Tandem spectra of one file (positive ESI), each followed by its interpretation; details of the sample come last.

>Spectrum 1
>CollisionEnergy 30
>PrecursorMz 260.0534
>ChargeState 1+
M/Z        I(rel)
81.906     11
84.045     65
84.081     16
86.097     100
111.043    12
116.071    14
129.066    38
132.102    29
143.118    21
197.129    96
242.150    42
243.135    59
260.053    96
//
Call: Composition C8H15KNO6+; not identified further. Another ion of the same compound would help confirm this. RT = 1.1 min

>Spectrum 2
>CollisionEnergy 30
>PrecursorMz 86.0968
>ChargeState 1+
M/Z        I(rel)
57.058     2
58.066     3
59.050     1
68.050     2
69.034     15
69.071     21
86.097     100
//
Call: Likely formula C5H11N ([M+H]+, ion C5H12N+). RT = 1.1 min.
Chance of each structure for C5H11N [M+H]+: pentan-2-imine, CCCC(C)=N (7%) | Piperidine, C1CCNCC1 (7%) | something else (86%)
Peak assignments: 86.097 = C5H12N+ (precursor) | 69.071 = C5H9+ (NH3 lost) | 58.066 = C3H8N+ (C2H4 lost)

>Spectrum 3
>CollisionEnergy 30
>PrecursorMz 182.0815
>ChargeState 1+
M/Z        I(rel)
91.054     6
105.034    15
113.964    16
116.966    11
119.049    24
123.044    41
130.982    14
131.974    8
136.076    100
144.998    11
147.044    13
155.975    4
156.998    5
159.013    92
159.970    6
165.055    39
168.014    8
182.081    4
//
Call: Likely Tyrosine, NC(Cc1ccc(O)cc1)C(=O)O (C9H11NO3, [M+H]+). Class: Carboxylic acids and derivatives. RT = 1.1 min.
Chance of each structure for C9H11NO3 [M+H]+: Tyrosine, NC(Cc1ccc(O)cc1)C(=O)O (85%) | something else (15%)
Peak assignments: 182.081 = C9H12NO3+ (precursor) | 165.055 = C9H9O3+ (NH3 lost) | 147.044 = C9H7O2+ (H2O + NH3 lost) | 136.076 = C8H10NO+ tyrosine immonium | 123.044 = C7H7O2+ (C2H5NO lost) | 119.049 = C8H7O+ (CH5NO2 lost) | 105.034 = C7H5O+ (C2H7NO2 lost) | 91.054 = C7H7+ benzyl/tropylium

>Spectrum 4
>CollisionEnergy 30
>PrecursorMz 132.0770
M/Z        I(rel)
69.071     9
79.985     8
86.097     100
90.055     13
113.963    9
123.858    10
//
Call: Composition C4H10N3O2+; not identified further. Much of the strong signal is not assigned to this ion. The spectrum may be mixed. RT = 1.1 min

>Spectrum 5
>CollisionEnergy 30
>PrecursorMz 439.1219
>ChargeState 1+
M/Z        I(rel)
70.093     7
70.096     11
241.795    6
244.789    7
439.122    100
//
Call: Composition C15H28KO12+; not identified further. Another ion of the same compound would help confirm this. RT = 1.2 min

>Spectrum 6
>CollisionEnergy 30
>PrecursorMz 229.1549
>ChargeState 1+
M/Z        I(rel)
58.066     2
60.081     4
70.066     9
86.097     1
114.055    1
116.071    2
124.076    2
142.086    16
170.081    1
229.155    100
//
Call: Likely Tmap, CC(C(=O)N1CCCC1C(=O)[O-])[N+](C)(C)C (C11H21N2O3, [M]+). Class: Carboxylic acids and derivatives. RT = 1.4 min.
Chance of each structure for C11H20N2O3 [M]+: Tmap, CC(C(=O)N1CCCC1C(=O)[O-])[N+](C)(C)C (71%) | something else (29%)
Peak assignments: 229.155 = C11H21N2O3+ (precursor) | 170.081 = C8H12NO3+ (C3H9N lost) | 142.086 = C7H12NO2+ (C4H9NO lost) | 124.076 = C7H10NO+ | 116.071 = C5H10NO2+ | 114.055 = C5H8NO2+ | 86.097 = C5H12N+ | 70.066 = C4H8N+ pyrrolinium (proline/pyrrolidine immonium) | 60.081 = C3H10N+ protonated trimethylamine | 58.066 = C3H8N+

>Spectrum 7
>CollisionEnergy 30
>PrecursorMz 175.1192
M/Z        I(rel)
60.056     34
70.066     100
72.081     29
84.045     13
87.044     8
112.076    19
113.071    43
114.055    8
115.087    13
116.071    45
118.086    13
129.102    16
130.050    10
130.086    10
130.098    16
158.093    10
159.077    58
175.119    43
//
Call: Likely Arginine, NC(N)=NCCCC(N)C(=O)O (C6H14N4O2, [M+H]+). Class: Carboxylic acids and derivatives. The spectrum may be mixed. RT = 1.0 min.
Chance of each structure for C6H14N4O2 [M+H]+: Arginine, NC(N)=NCCCC(N)C(=O)O (89%) | something else (11%)
Peak assignments: 175.119 = C6H15N4O2+ (precursor) | 158.093 = C6H12N3O2+ (NH3 lost) | 130.098 = C5H12N3O+ (CH3NO lost) | 118.086 = C5H12NO2+ (piece *CCCC(N)C(=O)O) | 116.071 = C5H10NO2+ (piece *CCCC(N)C(=O)O) | 115.087 = C5H11N2O+ (CH4N2O lost) | 114.055 = C5H8NO2+ (CH7N3 lost) | 113.071 = C5H9N2O+ (CH6N2O lost) | 87.044 = C4H7O2+ (C2H8N4 lost) | 84.045 = C4H6NO+ (C2H9N3O lost) | 72.081 = C4H10N+ | 70.066 = C4H8N+

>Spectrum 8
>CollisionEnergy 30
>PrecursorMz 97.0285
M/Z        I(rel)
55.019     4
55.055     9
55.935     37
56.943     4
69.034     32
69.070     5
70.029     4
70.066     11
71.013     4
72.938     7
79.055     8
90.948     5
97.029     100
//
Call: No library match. No confident formula. Losses from the precursor: CO to 69.034, C2H2O to 55.019. Small ions: 71.013 C3H3O2+, 69.034 C4H5O+, 55.019 C3H3O+. RT = 1.2 min

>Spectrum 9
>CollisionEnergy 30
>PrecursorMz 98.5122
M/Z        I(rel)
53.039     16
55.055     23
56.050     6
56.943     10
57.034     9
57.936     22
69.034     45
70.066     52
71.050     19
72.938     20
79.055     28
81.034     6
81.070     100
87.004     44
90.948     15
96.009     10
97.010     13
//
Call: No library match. No confident formula. RT = 1.0 min

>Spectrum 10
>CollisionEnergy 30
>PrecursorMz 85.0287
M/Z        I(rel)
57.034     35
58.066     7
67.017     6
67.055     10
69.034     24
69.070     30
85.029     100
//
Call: Composition C4H5O2+; not identified further. Possibly formed in the source. RT = 1.2 min

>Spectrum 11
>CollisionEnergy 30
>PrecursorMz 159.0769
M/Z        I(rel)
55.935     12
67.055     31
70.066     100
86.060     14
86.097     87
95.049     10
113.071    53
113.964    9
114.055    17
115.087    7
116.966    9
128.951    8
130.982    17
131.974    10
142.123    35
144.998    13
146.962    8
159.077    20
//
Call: Likely formula C6H10N2O3 ([M+H]+, ion C6H11N2O3+). Class: Carboxylic acids and derivatives. A better scan would help confirm this. The spectrum may be mixed. RT = 1.1 min.
Peak assignments: 159.077 = C6H11N2O3+ (precursor) | 115.087 = C5H11N2O+ (CO2 lost) | 114.055 = C5H8NO2+ (CH3NO lost) | 113.071 = C5H9N2O+ (CH2O2 lost) | 86.060 = C4H8NO+ (C2H3NO2 lost) | 70.066 = C4H8N+ (C2H3NO3 lost) | 67.055 = C5H7+ (CH4N2O3 lost)

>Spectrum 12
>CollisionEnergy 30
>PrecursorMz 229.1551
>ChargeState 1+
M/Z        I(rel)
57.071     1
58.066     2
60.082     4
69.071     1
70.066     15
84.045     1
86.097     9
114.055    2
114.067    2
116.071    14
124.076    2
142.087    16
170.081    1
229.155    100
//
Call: Tentatively Tmap, CC(C(=O)N1CCCC1C(=O)[O-])[N+](C)(C)C (C11H21N2O3, [M]+). Class: Carboxylic acids and derivatives. RT = 1.1 min.
Chance of each structure for C11H20N2O3 [M]+: Tmap, CC(C(=O)N1CCCC1C(=O)[O-])[N+](C)(C)C (67%) | something else (33%)
Peak assignments: 229.155 = C11H21N2O3+ (precursor) | 170.081 = C8H12NO3+ (C3H9N lost) | 142.087 = C7H12NO2+ (C4H9NO lost) | 124.076 = C7H10NO+ | 116.071 = C5H10NO2+ | 114.055 = C5H8NO2+ | 86.097 = C5H12N+ | 84.045 = C4H6NO+ | 70.066 = C4H8N+ | 69.071 = C5H9+ | 60.082 = C3H10N+ | 58.066 = C3H8N+ | 57.071 = C4H9+

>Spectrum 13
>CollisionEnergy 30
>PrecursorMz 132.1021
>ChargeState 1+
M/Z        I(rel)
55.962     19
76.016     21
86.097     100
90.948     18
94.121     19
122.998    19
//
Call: Likely formula C6H13NO2 ([M+H]+, ion C6H14NO2+). Class: Carboxylic acids and derivatives. RT = 1.1 min.
Chance of each structure for C6H13NO2 [M+H]+: Isoleucine, CCC(C)C(N)C(=O)O (30%) | Leucine, CC(C)CC(N)C(=O)O (5%) | something else (65%)
Peak assignments: 86.097 = C5H12N+ (CH2O2 lost)

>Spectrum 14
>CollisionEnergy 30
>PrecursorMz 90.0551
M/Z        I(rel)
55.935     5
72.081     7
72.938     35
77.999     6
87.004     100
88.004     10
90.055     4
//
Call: Composition C3H8NO2+; not identified further. Much of the strong signal is not assigned to this ion. RT = 1.1 min

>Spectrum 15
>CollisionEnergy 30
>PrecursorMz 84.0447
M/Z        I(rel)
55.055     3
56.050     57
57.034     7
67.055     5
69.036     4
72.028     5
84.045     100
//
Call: Likely formula C4H5NO ([M+H]+, ion C4H6NO+). A better scan would help confirm this. RT = 1.4 min.
Peak assignments: 84.045 = C4H6NO+ (precursor) | 57.034 = C3H5O+ (HCN lost) | 56.050 = C3H6N+ (CO lost)

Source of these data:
Mass spectrometer: Thermo Scientific Q Exactive Plus
Repository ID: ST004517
